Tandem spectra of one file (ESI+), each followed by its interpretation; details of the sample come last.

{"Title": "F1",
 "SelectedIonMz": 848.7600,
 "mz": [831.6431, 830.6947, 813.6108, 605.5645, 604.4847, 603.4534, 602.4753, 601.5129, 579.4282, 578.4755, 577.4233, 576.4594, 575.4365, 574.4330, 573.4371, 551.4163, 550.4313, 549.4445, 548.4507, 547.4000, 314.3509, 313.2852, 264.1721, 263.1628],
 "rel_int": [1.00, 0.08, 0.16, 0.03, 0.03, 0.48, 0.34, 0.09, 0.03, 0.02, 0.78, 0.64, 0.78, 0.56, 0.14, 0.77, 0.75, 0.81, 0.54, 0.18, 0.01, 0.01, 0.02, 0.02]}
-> Composition C53H100NO6+; not identified further. What was isolated is the M+2 isotope of that ion. Retention time: 27.1 min.

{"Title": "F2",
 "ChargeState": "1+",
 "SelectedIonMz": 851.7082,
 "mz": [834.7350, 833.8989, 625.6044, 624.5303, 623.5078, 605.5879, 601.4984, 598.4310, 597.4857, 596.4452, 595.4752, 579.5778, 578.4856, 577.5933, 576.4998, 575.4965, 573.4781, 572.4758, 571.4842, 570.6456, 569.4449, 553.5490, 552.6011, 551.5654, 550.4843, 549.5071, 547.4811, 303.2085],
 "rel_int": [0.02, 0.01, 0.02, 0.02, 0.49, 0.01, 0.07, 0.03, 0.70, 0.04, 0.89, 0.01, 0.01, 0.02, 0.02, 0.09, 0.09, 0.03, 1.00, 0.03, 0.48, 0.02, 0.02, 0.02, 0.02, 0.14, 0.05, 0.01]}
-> Ion formula probably C53H96NaO6+. A better scan would help confirm this. Retention time: 27.1 min.

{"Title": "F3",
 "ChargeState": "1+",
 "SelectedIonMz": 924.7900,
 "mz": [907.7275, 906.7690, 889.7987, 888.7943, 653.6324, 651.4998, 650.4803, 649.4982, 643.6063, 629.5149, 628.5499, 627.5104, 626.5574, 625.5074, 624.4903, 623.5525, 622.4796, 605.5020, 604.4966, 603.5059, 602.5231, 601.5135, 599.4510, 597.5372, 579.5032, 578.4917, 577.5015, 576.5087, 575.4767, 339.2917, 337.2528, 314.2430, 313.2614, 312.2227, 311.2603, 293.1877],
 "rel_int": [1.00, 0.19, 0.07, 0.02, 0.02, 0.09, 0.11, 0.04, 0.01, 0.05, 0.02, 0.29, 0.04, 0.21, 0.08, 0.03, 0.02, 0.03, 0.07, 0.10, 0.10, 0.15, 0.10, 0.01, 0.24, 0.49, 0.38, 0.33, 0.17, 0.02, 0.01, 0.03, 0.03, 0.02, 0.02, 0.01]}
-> Composition C59H104NO6+; not identified further. What was isolated is the M+2 isotope of that ion. Retention time: 27.3 min.

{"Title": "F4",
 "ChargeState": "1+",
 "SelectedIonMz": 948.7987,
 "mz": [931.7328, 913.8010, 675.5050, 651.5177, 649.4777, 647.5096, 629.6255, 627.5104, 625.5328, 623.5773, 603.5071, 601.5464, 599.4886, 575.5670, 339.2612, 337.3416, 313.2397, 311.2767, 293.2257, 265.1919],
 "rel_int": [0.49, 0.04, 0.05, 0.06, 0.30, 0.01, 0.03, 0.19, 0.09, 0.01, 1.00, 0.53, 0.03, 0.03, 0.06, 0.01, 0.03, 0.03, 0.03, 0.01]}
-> Composition C61H106NO6+; not identified further. A better scan would help confirm this. Some main peaks are unassigned, so the spectrum may be mixed. Retention time: 27.3 min.

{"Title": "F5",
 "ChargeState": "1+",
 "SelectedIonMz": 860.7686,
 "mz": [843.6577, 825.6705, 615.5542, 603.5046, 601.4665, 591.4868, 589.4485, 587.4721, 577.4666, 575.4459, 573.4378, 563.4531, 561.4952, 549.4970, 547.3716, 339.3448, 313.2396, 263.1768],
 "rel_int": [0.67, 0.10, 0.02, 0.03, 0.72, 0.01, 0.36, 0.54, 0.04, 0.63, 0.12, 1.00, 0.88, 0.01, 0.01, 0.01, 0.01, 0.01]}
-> Ion formula probably C54H102NO6+. Some main peaks are unassigned, so the spectrum may be mixed. Retention time: 27.4 min.

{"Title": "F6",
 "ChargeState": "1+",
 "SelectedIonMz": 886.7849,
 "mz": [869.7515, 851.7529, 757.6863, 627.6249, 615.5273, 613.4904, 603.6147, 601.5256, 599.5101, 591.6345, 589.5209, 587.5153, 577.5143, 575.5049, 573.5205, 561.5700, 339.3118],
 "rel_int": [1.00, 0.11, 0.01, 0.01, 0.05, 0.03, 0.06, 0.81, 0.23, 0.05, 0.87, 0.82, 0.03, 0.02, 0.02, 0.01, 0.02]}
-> Composition C56H104NO6+; not identified further. Retention time: 27.4 min.

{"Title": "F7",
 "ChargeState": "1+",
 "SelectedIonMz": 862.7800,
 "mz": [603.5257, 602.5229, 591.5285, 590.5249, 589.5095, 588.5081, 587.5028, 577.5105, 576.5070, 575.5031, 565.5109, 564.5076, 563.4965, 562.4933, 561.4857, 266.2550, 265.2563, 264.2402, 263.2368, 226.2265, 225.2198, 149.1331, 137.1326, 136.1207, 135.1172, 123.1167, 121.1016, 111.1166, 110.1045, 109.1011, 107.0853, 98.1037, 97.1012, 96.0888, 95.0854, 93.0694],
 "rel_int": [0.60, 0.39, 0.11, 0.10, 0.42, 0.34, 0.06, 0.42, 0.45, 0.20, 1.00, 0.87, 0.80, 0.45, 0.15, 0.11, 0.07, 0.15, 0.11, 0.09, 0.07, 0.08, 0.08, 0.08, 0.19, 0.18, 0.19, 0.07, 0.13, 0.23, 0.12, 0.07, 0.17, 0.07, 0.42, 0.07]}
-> Ion formula probably C54H102NO6+. What was isolated is the M+2 isotope of that ion. Retention time: 27.4 min.

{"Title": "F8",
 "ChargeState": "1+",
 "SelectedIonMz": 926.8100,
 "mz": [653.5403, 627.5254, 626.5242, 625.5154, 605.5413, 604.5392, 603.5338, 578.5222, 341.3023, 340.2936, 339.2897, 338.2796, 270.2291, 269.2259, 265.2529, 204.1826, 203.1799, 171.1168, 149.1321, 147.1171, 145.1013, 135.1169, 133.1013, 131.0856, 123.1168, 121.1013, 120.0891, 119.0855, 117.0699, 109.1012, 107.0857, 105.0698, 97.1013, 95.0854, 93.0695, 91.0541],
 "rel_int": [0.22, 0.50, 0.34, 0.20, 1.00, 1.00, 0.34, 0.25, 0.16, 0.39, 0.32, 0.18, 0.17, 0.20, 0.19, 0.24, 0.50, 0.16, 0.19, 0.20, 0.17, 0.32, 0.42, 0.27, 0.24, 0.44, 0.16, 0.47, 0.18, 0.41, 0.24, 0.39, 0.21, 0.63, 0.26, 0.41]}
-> Composition C59H106NO6+; not identified further. Likely class: Glycerolipids. What was isolated is the M+2 isotope of that ion. Confidence 0.96. Retention time: 27.6 min.

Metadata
Instrument: LTQ Velos ETD
Study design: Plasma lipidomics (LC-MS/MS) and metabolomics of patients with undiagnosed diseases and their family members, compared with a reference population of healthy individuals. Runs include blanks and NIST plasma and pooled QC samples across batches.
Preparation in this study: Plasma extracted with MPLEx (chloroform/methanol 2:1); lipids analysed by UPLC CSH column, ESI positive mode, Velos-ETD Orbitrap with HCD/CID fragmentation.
Method: LC-MS/MS lipidomics, positive mode
Run type: pooled QC
Project: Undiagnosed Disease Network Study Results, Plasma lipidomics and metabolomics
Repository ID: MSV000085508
